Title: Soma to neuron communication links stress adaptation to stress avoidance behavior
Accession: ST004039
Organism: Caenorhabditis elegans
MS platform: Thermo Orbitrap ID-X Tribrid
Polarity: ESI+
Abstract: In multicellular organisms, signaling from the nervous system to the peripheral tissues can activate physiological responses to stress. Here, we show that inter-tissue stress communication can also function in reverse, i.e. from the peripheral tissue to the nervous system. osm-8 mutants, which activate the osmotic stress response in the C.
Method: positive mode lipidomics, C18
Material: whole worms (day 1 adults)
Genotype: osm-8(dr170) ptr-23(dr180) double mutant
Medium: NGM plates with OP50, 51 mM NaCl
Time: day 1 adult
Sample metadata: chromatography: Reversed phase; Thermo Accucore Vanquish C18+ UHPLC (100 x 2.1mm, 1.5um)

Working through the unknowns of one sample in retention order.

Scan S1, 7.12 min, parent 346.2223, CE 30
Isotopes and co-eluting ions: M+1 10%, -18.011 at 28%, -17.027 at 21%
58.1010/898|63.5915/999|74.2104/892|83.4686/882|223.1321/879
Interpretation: Tentative composition C17H32NO6+. A better scan would help confirm this. Much of the strong signal is not assigned to this ion.

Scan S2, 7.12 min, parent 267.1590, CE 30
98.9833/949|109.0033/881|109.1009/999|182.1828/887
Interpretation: Tentative composition C15H23O4+. Much of the strong signal is not assigned to this ion. The spectrum may be mixed.

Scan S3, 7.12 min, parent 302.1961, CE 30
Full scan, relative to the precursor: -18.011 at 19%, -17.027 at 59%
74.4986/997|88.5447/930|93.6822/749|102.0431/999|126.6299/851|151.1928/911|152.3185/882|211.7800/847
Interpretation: Tentative composition C15H28NO5+. A better scan would help confirm this. Much of the strong signal is not assigned to this ion.

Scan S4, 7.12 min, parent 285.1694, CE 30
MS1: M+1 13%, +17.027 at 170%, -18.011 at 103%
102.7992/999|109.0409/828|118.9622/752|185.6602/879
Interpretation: Tentative composition C15H25O5+. A better scan would help confirm this. Much of the strong signal is not assigned to this ion.

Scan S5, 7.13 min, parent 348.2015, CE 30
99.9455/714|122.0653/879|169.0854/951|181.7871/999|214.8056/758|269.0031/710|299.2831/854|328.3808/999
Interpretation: Tentative composition C16H30NO7+. Another ion of the same compound would help confirm this. Much of the strong signal is not assigned to this ion. The spectrum may be mixed.

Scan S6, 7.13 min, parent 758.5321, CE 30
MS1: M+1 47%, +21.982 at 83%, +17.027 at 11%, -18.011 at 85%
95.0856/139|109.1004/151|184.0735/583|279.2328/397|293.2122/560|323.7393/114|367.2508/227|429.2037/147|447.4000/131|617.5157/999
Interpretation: Composition C41H77NO9P+; not identified further.

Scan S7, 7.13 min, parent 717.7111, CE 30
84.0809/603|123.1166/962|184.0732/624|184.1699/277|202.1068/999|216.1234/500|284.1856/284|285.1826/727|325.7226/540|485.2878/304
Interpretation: Small ions: 123.1166 C9H15+, 84.0809 C5H10N+. Possible markers: 84.0809 (lysine or pipecolate immonium). Formula: undetermined. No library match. The spectrum may be mixed.

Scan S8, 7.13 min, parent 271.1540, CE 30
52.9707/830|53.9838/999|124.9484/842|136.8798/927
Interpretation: Composition C14H23O5+; not identified further. Another ion of the same compound would help confirm this. Much of the strong signal is not assigned to this ion. The spectrum may be mixed.

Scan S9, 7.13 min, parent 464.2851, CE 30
74.0964/999 C4H12N+|83.0849/704 C6H11+|88.1120/870 C5H14N+|97.0646/714 C6H9O+|99.0435/790 C5H7O2+|102.8791/659|183.1949/650
Interpretation: Tentative composition C22H42NO9+. Another ion of the same compound would help confirm this. The spectrum may be mixed.

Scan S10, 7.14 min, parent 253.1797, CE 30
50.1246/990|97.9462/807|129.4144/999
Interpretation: Tentative composition C15H25O3+. A better scan would help confirm this. Much of the strong signal is not assigned to this ion. The spectrum may be mixed.

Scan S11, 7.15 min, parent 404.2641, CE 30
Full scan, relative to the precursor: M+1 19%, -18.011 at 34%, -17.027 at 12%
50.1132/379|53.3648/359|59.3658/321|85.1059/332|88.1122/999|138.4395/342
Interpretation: Tentative composition C20H38NO7+. A better scan would help confirm this. Much of the strong signal is not assigned to this ion.

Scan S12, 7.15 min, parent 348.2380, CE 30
78.1060/446|113.0596/594 C6H9O2+|169.0863/999 C9H13O3+|254.8718/493|296.2840/527
Interpretation: Tentative composition C17H34NO6+. The spectrum may be mixed.

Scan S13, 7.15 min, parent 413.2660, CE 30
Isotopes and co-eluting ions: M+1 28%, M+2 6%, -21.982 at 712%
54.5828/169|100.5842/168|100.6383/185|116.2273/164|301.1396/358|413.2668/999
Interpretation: Tentative composition C24H38NaO4+. A better scan would help confirm this.

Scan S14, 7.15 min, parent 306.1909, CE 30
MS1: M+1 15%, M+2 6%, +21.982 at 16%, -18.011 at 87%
56.2716/646|113.0595/999 C6H9O2+
Interpretation: Tentative composition C14H28NO6+. A better scan would help confirm this.

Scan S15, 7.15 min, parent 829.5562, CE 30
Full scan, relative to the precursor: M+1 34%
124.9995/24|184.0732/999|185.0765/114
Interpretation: [M+H]+ of PC 40:9, C48H78NO8P. The selected precursor is its M+1 isotope peak.

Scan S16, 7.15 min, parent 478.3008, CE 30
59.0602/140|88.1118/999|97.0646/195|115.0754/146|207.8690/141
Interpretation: Small ions: 115.0754 C6H11O2+, 97.0646 C6H9O+, 88.1118 C5H14N+, 59.0602 C2H7N2+. Formula: undetermined. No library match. The spectrum may be mixed.

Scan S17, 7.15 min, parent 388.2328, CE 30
50.7509/183|88.1119/999 C5H14N+|89.9988/196
Interpretation: Tentative composition C19H34NO7+. Another ion of the same compound would help confirm this. The spectrum may be mixed.

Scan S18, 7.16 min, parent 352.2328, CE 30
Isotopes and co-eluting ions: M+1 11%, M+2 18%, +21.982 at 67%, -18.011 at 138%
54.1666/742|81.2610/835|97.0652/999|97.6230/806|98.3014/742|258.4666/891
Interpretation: Composition C16H34NO7+; not identified further. Another ion of the same compound would help confirm this. Much of the strong signal is not assigned to this ion.

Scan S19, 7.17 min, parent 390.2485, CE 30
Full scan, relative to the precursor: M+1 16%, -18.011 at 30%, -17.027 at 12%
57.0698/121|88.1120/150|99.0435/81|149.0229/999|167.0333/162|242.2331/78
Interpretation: Small ions: 167.0333 C8H7O4+, 99.0435 C5H7O2+, 88.1120 C5H14N+, 57.0698 C4H9+. Formula: undetermined. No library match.

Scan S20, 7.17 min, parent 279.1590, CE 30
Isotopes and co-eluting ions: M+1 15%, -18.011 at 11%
50.3908/61|85.5809/54|140.7249/63|149.0233/999 C8H5O3+|239.4444/63
Interpretation: Likely formula C16H22O4 ([M+H]+, ion C16H23O4+). Class: Benzene and substituted derivatives. A better scan would help confirm this.
Ranked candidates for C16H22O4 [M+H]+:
- Dibutyl phthalate, CCCCOC(=O)c1ccccc1C(=O)OCCCC 29%
- Diisobutyl phthalate, CC(C)COC(=O)c1ccccc1C(=O)OCC(C)C 14%
- Octyl hydrogen phthalate, CCCCCCCCOC(=O)c1ccccc1C(=O)O 3%
- other 54%

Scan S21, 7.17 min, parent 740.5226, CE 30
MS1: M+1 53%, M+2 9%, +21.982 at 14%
86.0967/20|184.0731/999 C5H15NO4P+
Interpretation: Tentative composition C41H75NO8P+.

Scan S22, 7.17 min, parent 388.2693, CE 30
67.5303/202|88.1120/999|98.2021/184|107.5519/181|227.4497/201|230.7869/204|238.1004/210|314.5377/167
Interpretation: Tentative composition C20H38NO6+. A better scan would help confirm this. Much of the strong signal is not assigned to this ion. The spectrum may be mixed.

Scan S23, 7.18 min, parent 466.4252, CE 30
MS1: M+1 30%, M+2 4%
59.0604/58|62.0601/74 C2H8NO+|99.0438/61 C5H7O2+|139.0762/51|309.2791/275 C20H37O2+|326.3073/274|366.3361/898 C23H44NO2+|466.4254/999 precursor
Interpretation: Likely formula C29H55NO3 ([M+H]+, ion C29H56NO3+).
Ranked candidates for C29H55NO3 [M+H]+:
- CCCCCCCCC=CCCCCCCCC(=O)OCCN1C(C)(C)CC(O)CC1(C)C (in silico) 12%
- other 88%

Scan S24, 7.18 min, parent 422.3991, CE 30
116.8856/101|128.1061/124 C7H14NO+|283.2622/255 C18H35O2+|366.3368/999 C23H44NO2+ (C4H8 lost)
Interpretation: Tentative composition C27H52NO2+. A better scan would help confirm this. The spectrum may be mixed.

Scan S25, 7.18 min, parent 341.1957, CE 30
76.9417/704|97.0650/786 C6H9O+|100.9864/756 C3HO4+|137.0950/999 C9H13O+|303.7969/720
Interpretation: Tentative composition C18H29O6+. The spectrum may be mixed.
Ranked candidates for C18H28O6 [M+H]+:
- CCC(=O)OC1OC2OC3(C)CCC4C(C)CCC(C1C)C24OO3 9%
- CC1CCC2C(C)C(CCC(=O)O)OC3OC4(C)CCC1C32OO4 4%
- other 87%

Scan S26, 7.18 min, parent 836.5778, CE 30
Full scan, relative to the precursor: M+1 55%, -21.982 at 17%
124.9994/25|184.0731/999 C5H15NO4P+|836.5869/31 precursor
Interpretation: Tentative composition C47H83NO9P+.

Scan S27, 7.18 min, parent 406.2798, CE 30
88.1117/999 C5H14N+|95.0501/471|97.0648/617 C6H9O+|117.9809/493
Interpretation: Tentative composition C20H40NO7+. Another ion of the same compound would help confirm this. The spectrum may be mixed.

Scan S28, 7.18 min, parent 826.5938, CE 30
124.9998/23|146.9818/22|184.0731/999 C5H15NO4P+|185.0777/32|643.4586/25
Interpretation: Tentative composition C46H85NO9P+. The spectrum may be mixed.

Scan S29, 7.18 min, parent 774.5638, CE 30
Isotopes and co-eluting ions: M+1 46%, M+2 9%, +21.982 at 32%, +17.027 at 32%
86.0964/31|125.0958/36|146.9821/69|184.0731/999 C5H15NO4P+|185.0773/24|373.4214/27|591.4370/85 C32H64O7P+|633.5128/42|715.4184/25
Interpretation: Likely formula C42H80NO9P ([M+H]+, ion C42H81NO9P+).

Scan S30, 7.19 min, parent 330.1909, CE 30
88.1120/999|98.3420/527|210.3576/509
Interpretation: Tentative composition C16H28NO6+. A better scan would help confirm this. Much of the strong signal is not assigned to this ion. The spectrum may be mixed.

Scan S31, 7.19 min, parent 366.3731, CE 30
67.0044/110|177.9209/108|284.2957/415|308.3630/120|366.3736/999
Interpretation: Tentative composition C24H48NO+. The spectrum may be mixed.

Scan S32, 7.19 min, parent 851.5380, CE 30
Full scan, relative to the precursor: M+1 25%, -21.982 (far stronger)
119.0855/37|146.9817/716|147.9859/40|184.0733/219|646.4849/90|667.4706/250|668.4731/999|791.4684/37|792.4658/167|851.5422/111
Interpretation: Probably PC 40:9, C48H78NO8P, as [M+Na]+. The selected precursor is its M+1 isotope peak.

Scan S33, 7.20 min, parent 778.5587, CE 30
86.0963/28|184.0732/999 C5H15NO4P+
Interpretation: Likely formula C41H80NO10P ([M+H]+, ion C41H81NO10P+). Class: Glycerophospholipids. The spectrum may be mixed.

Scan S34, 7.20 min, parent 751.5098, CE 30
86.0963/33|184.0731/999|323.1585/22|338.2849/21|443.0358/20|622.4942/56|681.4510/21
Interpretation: Probably PC 34:6, C42H72NO8P, as [M+H]+. The selected precursor is its M+1 isotope peak.
